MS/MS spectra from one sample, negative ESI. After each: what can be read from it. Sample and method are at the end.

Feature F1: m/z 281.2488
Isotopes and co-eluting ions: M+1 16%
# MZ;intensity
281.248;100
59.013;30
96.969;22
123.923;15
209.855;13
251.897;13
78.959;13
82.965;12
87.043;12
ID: Best ion formula, uncertain: C18H33O2-. tR 6.9 min. Collision energy 35.

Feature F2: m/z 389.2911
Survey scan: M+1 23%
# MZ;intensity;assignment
59.014;100;C2H3O2-
231.941;5;
78.959;5;
189.089;5;
63.088;5;
243.983;5;
68.973;4;
72.887;4;
ID: Best ion formula, uncertain: C21H41O6-. tR 6.9 min. Collision energy 35.

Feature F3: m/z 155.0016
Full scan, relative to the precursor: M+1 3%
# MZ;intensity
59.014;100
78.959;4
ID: Formula candidates: C3H7O5S- (62% of fragment height). tR 6.8 min. Collision energy 35.

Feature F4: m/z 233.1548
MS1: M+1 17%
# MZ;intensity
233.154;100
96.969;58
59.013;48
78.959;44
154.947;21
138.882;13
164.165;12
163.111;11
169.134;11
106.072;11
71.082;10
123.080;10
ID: Best ion formula, uncertain: C15H21O2-. Some main peaks are unassigned, so the spectrum may be mixed. tR 6.9 min. Collision energy 35.

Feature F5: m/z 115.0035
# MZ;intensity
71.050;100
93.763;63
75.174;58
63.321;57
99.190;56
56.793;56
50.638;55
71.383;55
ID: The ion is C4H3O4-. A better scan would help confirm this. Some main peaks are unassigned, so the spectrum may be mixed. The spectrum may be mixed. tR 6.9 min. Collision energy 35.

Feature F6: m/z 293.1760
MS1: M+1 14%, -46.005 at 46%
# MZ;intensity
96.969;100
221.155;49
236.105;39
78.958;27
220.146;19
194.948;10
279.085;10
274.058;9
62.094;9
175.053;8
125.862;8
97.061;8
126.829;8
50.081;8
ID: The ion is C17H25O4-. Some main peaks are unassigned, so the spectrum may be mixed. tR 6.9 min. Collision energy 35.

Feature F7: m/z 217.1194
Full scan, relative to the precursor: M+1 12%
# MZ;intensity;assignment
59.014;100;C2H3O2- loss of C7H14N2O2
173.129;29;C8H17N2O2- loss of CO2
85.029;26;C4H5O2- loss of C5H12N2O2
174.992;23;
96.969;15;
217.119;15;C9H17N2O4- precursor
78.959;9;
65.038;9;
140.837;9;
59.982;8;
169.800;8;
62.907;8;
ID: C9H17N2O4-; most likely C9H18N2O4 as [M-H]-. No structure assigned. This spectrum alone may not be enough to confirm it. tR 6.8 min. Collision energy 35.
Structure candidates for C9H18N2O4 [M-H]-, most likely first: Serylleucine, CC(C)CC(NC(=O)C(N)CO)C(=O)O (0.17); Ser-Ile, CCC(C)C(NC(=O)C(N)CO)C(=O)O (0.04); something else (0.79)

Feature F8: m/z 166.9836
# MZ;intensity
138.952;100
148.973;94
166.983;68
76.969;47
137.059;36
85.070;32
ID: Likely inorganic or metal-containing ion. tR 6.9 min. Collision energy 35.

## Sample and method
Sample origin: Vibrio cholerae
Acquired on: Thermo Fusion Orbitrap
Study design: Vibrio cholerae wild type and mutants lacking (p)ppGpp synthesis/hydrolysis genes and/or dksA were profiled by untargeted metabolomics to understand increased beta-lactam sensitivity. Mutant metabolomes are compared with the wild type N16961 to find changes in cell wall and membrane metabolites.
Material: bacterial cells
Method: hilic neg
Strain: N16961 background
Sample: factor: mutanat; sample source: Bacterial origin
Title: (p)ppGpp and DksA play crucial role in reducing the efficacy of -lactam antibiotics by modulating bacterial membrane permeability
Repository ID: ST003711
